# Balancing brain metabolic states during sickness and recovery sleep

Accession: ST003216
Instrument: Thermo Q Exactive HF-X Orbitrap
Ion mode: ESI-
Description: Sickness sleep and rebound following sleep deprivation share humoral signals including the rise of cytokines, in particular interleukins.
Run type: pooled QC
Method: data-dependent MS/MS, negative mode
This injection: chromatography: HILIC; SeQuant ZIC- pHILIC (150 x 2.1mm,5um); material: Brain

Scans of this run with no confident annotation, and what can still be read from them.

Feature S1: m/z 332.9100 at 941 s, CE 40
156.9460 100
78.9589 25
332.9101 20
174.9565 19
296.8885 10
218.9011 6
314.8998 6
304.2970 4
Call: Reads as inorganic or metal-containing ion. Confidence 0.80.

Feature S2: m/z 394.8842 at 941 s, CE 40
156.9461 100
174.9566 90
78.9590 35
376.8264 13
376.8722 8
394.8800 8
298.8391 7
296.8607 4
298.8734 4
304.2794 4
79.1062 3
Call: Reads as inorganic or metal-containing ion. Confidence 0.80.

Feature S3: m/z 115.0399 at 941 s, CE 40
71.0502 100 C4H7O- loss of CO2
115.0400 53 C5H7O3- (precursor)
97.9311 37
81.0956 12
59.0140 12 C2H3O2- loss of C3H4O
58.0007 12
81.9738 11
Call: C5H7O3-; most likely C5H8O3 as [M-H]-. No structure assigned. A better scan would help confirm this. Confidence 0.86. The spectrum may be mixed.
Possible structures for C5H8O3 [M-H]- (probability): 5-oxopentanoate, O=CCCCC(=O)O: 30% | 2-Oxopentanoic acid, CCCC(=O)C(=O)O: 7% | Levulinic acid, CC(=O)CCC(=O)O: 6% | none of these: 57%
